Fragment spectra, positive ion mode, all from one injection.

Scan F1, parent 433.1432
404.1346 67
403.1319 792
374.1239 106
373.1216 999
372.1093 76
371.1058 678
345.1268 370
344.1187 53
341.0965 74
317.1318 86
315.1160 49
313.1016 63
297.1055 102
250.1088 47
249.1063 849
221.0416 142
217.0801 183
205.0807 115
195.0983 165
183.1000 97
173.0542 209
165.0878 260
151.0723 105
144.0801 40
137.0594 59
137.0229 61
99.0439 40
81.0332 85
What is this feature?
Precursor loses CH2O to 403.1319, C2H4O2 to 373.1216. By mass alone: 137.0594 C8H9O2+, 81.0332 C5H5O+. Elutes at 3.6 min.

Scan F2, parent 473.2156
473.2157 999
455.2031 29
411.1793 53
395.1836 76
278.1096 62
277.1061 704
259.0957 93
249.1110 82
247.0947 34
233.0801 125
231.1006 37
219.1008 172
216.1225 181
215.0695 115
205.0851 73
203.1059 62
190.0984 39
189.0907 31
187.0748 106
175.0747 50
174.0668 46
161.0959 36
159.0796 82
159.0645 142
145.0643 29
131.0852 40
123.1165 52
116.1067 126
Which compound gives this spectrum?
Tentative composition C26H33O8+. Confidence 0.59. Elutes at 3.6 min.
Assigned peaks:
473.2157 precursor
411.1793 C24H27O6+ (C2H6O2 lost)
395.1836 C24H27O5+ (C2H6O3 lost)
277.1061 C15H17O5+
259.0957 C15H15O4+
249.1110 C14H17O4+
233.0801 C13H13O4+
231.1006 C14H15O3+
219.1008 C13H15O3+
215.0695 C13H11O3+
205.0851 C12H13O3+
203.1059 C13H15O2+
189.0907 C12H13O2+
187.0748 C12H11O2+
175.0747 C11H11O2+
161.0959 C11H13O+
159.0796 C11H11O+
159.0645 C7H11O4+
145.0643 C10H9O+
131.0852 C10H11+
123.1165 C9H15+

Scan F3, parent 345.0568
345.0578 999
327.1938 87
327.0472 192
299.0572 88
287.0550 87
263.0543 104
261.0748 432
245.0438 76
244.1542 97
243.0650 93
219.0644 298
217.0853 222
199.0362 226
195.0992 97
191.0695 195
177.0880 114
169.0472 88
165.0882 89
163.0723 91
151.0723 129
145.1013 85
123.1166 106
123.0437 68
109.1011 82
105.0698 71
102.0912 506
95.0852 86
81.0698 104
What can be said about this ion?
Ion C15H14NaO8+, likely [M+Na]+ of C15H14O8; structure open. A better scan would help confirm this. Confidence 0.74. Elutes at 3.6 min.
Assigned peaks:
345.0578 precursor
327.0472 C15H12NaO7+ (H2O lost)
287.0550 C15H11O6+ (H3NaO2 lost)
263.0543 C13H11O6+ (C2H3NaO2 lost)
261.0748 C14H13O5+ (CHNaO3 lost)
245.0438 C13H9O5+
243.0650 C14H11O4+
219.0644 C12H11O4+
217.0853 C13H13O3+
199.0362 C10H8NaO3+
191.0695 C11H11O3+
145.1013 C11H13+
123.0437 C7H7O2+
105.0698 C8H9+
95.0852 C7H11+
81.0698 C6H9+

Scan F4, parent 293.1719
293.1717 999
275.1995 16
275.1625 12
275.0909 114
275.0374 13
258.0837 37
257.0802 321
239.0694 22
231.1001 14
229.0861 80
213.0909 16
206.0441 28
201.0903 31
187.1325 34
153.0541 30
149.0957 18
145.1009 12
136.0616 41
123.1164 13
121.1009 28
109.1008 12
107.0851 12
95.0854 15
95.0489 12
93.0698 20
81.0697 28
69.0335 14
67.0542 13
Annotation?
Tentative composition C15H26NaO4+. Elutes at 3.6 min.

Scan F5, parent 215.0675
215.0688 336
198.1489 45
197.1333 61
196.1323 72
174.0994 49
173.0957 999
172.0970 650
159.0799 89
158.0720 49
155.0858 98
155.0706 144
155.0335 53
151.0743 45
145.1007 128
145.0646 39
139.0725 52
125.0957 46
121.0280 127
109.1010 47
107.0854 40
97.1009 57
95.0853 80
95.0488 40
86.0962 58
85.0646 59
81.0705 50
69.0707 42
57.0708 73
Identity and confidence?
Tentative composition C11H12NaO3+. Some main peaks are unassigned, so the spectrum may be mixed. Elutes at 3.6 min.

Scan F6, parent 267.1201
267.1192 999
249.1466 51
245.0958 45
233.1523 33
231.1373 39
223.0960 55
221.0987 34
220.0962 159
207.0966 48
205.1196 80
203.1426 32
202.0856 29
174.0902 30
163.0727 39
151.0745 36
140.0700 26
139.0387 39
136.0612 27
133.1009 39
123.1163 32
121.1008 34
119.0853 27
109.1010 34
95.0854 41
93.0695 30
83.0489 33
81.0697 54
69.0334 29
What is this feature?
By mass alone: 136.0612 C5H6N5+, 123.1163 C9H15+, 109.1010 C8H13+, 95.0854 C7H11+, 93.0695 C7H9+, 83.0489 C5H7O+, 81.0697 C6H9+, 69.0334 C4H5O+. Possible markers: 136.0612 (protonated adenine). Elutes at 3.6 min.

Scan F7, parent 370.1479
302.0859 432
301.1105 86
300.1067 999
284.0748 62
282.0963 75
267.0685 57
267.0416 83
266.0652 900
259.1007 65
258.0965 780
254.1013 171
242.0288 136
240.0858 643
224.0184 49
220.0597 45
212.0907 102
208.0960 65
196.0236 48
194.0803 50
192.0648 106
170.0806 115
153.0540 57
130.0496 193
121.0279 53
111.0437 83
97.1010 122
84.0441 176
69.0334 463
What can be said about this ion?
Precursor loses C5H8 to 302.0859. Ranked ion formulas (unconfirmed): C17H24NO8+ (91% of fragment height). Under C17H24NO8+: main product ions: 302.0859 C12H16NO8+, 300.1067 C13H18NO7+, 284.0748 C12H14NO7+, 282.0963 C13H16NO6+, 266.0652 C12H12NO6+, 258.0965 C11H16NO6+, 254.1013 C12H16NO5+, 242.0288 C9H8NO7+, 240.0858 C11H14NO5+, 224.0184 C9H6NO6+, 220.0597 C11H10NO4+, 212.0907 C10H14NO4+, 208.0960 C11H14NO3+, 196.0236 C8H6NO5+, 194.0803 C10H12NO3+, 192.0648 C10H10NO3+, 170.0806 C8H12NO3+, 153.0540 C8H9O3+, 121.0279 C7H5O2+, 111.0437 C6H7O2+, 97.1010 C7H13+, 69.0334 C4H5O+. Elutes at 3.7 min.

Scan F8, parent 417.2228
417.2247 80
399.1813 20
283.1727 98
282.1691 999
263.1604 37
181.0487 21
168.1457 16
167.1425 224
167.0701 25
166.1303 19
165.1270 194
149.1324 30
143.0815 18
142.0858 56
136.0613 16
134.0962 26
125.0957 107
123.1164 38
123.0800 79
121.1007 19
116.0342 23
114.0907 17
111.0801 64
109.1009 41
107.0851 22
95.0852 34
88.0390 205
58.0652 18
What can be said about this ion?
Tentative composition C22H34NaO6+. A better scan would help confirm this. Some main peaks are unassigned, so the spectrum may be mixed. Elutes at 3.7 min.

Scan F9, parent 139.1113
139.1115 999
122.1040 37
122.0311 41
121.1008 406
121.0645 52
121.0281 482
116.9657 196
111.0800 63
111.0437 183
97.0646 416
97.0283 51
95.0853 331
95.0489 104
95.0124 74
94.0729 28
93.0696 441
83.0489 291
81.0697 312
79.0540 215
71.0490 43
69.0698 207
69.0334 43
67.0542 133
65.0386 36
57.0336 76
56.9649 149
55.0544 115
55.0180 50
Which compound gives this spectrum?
Ion C9H15O+, likely [M+H]+ of C9H14O; structure open. Confidence 0.90. Elutes at 3.7 min.
Assigned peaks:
139.1115 precursor
111.0800 C7H11O+ (C2H4 lost)
97.0646 C6H9O+ (C3H6 lost)
95.0853 C7H11+ (C2H4O lost)
95.0489 C6H7O+ (C3H8 lost)
93.0696 C7H9+ (C2H6O lost)
83.0489 C5H7O+ (C4H8 lost)
81.0697 C6H9+ (C3H6O lost)
79.0540 C6H7+ (C3H8O lost)
71.0490 C4H7O+ (C5H8 lost)
69.0698 C5H9+ (C4H6O lost)
69.0334 C4H5O+ (C5H10 lost)
67.0542 C5H7+ (C4H8O lost)
65.0386 C5H5+ (C4H10O lost)
57.0336 C3H5O+ (C6H10 lost)
55.0544 C4H7+ (C5H8O lost)
55.0180 C3H3O+ (C6H12 lost)

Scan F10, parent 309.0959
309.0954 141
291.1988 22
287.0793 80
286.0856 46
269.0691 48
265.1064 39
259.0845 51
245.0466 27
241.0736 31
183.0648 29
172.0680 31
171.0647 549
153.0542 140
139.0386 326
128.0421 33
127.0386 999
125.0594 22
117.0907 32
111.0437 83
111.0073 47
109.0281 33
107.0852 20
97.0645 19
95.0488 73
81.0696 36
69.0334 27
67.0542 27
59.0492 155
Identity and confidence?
Ion C15H17O7+, likely [M+H]+ of C15H16O7; structure open. Confidence 0.85. Elutes at 3.7 min.
Assigned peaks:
309.0954 precursor
171.0647 C8H11O4+
153.0542 C8H9O3+
139.0386 C7H7O3+
127.0386 C6H7O3+
111.0437 C6H7O2+
111.0073 C5H3O3+
95.0488 C6H7O+
59.0492 C3H7O+

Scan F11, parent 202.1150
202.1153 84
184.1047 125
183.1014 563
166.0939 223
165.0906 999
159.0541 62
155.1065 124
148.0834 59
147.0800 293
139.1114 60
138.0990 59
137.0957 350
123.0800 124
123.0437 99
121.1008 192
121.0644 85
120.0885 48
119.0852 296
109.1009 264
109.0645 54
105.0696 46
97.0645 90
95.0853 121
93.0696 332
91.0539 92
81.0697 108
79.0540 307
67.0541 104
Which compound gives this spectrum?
Ion C10H17O4+, likely [M+H]+ of C10H16O4; structure open. The selected precursor is its M+1 isotope peak. Confidence 0.86. Elutes at 3.7 min.

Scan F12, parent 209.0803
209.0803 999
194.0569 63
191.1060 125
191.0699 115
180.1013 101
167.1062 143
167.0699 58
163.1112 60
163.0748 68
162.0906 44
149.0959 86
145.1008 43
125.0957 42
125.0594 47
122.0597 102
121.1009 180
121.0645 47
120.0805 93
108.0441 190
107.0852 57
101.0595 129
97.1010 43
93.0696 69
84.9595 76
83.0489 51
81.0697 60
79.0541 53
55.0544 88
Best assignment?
Precursor loses H2O to 191.0699, C2H2O to 167.0699, CH2O2 to 163.0748. By mass alone: 167.0699 C9H11O3+, 149.0959 C10H13O+, 125.0594 C7H9O2+, 121.0645 C8H9O+, 107.0852 C8H11+, 101.0595 C5H9O2+, 93.0696 C7H9+, 83.0489 C5H7O+, 81.0697 C6H9+, 79.0541 C6H7+, 55.0544 C4H7+. Elutes at 3.7 min.

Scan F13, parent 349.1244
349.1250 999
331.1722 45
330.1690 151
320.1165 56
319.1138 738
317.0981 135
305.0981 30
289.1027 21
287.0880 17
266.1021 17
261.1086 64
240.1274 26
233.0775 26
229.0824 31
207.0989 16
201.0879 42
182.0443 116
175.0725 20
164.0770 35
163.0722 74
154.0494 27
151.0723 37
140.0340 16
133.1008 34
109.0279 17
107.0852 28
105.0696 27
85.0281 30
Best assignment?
Ion C16H22NaO7+, likely [M+Na]+ of C16H22O7; structure open. Confidence 0.76. Elutes at 3.8 min.
Assigned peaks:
349.1250 precursor
319.1138 C15H20NaO6+ (CH2O lost)
317.0981 C15H18NaO6+ (CH4O lost)
305.0981 C14H18NaO6+ (C2H4O lost)
261.1086 C13H18NaO4+ (C3H4O3 lost)
229.0824 C12H14NaO3+
201.0879 C11H14NaO2+
163.0722 C8H12NaO2+
151.0723 C7H12NaO2+
133.1008 C10H13+
85.0281 C4H5O2+

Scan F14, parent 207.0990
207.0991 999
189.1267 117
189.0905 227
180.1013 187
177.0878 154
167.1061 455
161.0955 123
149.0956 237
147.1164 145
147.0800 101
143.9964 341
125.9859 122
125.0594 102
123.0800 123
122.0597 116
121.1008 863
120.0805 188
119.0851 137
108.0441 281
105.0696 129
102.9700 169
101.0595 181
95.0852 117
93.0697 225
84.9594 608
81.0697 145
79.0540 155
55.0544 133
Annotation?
Precursor loses CH2O to 177.0878. By mass alone: 125.0594 C7H9O2+, 123.0800 C8H11O+, 101.0595 C5H9O2+, 95.0852 C7H11+, 93.0697 C7H9+, 81.0697 C6H9+, 79.0540 C6H7+, 55.0544 C4H7+. Elutes at 3.8 min.

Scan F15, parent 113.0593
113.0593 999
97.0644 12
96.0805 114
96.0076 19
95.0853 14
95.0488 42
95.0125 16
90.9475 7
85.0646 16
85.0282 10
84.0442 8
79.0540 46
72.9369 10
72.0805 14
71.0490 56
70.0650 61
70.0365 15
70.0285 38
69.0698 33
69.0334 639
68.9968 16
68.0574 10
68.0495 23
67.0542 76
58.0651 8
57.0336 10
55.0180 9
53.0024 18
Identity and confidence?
Tentatively (Hydroxyethyl)methacrylate, C=C(C)C(=O)OCCO (C6H10O3, [M+H-H2O]+). Confidence 0.66. Elutes at 3.8 min.
Assigned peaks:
113.0593 precursor
95.0488 C6H7O+ (H2O lost)
71.0490 C4H7O+ (C2H2O lost)
69.0698 C5H9+ (CO2 lost)
69.0334 C4H5O+ (C2H4O lost)
67.0542 C5H7+ (CH2O2 lost)
Possible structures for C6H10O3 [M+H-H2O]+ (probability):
(Hydroxyethyl)methacrylate, C=C(C)C(=O)OCCO (66%)
none of these (34%)

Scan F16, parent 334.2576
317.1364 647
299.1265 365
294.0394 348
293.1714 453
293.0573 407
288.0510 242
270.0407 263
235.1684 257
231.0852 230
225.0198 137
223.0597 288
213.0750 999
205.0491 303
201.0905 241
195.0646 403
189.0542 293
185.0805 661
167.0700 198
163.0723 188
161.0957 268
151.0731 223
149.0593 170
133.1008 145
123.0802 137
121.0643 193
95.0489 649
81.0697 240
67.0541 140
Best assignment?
Tentative composition C17H36NO5+. This ion alone may not settle the call. Some main peaks are unassigned, so the spectrum may be mixed. Elutes at 3.8 min.

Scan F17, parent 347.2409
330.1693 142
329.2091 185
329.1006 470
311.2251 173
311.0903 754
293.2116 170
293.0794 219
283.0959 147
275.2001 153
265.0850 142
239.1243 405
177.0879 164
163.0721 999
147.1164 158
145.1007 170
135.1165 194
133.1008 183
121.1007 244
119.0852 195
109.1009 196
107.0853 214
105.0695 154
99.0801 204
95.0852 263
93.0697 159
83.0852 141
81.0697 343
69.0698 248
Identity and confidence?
Tentative composition C18H35O6+. A better scan would help confirm this. Elutes at 3.8 min.

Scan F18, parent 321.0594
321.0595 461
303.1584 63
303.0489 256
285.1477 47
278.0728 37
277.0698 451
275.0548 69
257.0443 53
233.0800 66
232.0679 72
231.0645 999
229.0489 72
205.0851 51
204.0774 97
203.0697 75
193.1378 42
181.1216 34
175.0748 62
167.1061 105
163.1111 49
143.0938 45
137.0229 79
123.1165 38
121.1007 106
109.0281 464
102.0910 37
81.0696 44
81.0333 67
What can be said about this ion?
[M+H]+ of C15H12O8; a weak lead is alternarian acid, COc1cc(O)c(C(=O)O)c(-c2c(C)cc(C(=O)O)oc2=O)c1 or something close to it. Confidence 0.53. Elutes at 3.8 min.
Assigned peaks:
321.0595 precursor
303.0489 C15H11O7+ (H2O lost)
277.0698 C14H13O6+ (CO2 lost)
275.0548 C14H11O6+ (CH2O2 lost)
257.0443 C14H9O5+ (CH2O2 + H2O lost)
233.0800 C13H13O4+ (C2O4 lost)
231.0645 C13H11O4+ (C2H2O4 lost)
229.0489 C13H9O4+ (C2H4O4 lost)
205.0851 C12H13O3+
203.0697 C12H11O3+
175.0748 C11H11O2+
137.0229 C7H5O3+
109.0281 C6H5O2+
81.0333 C5H5O+
Possible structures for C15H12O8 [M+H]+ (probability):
alternarian acid, COc1cc(O)c(C(=O)O)c(-c2c(C)cc(C(=O)O)oc2=O)c1 (9%)
Alternatain B, COc1cc(O)c(C(=O)O)c(-c2cc(=O)oc(C(=O)O)c2C)c1 (5%)
none of these (86%)

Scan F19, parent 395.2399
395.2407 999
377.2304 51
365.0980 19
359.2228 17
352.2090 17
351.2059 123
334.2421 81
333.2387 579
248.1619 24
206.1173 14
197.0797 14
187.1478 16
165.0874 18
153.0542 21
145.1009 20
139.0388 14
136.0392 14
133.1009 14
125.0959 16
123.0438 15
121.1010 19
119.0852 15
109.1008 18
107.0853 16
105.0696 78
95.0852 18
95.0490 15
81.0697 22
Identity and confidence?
Ion C20H36NaO6+, likely [M+Na]+ of C20H36O6; structure open. Confidence 0.85. Elutes at 3.8 min.
Assigned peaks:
395.2407 precursor
333.2387 C19H34NaO3+ (CH2O3 lost)
105.0696 C8H9+
Possible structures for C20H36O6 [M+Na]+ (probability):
CCC1OC(=O)C(C)C(O)C(C)C(O)C(C)CC(C)C(=O)CC(O)C1C (14%)
CCC1OC(=O)CC(O)C(C)C(O)C(C)CC(C)C(=O)C(C)C(O)C1C (13%)
8,8a-Deoxyoleandolide, CC1CC(C)C(O)C(C)C(O)C(C)C(=O)OC(C)C(C)C(O)C(C)C1=O (12%)
none of these (61%)

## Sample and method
Source: Alternaria
Instrument: Q Exactive
Study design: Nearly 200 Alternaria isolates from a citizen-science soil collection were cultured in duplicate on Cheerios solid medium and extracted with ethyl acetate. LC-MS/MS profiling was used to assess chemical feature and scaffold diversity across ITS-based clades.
Material: fungal culture extract
Time: 3 weeks
Method: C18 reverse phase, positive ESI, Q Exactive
Extract: ethyl acetate
Title: Chemical and Genetic Fungal Diversity
Keywords: LCMS, ALTERNARIA
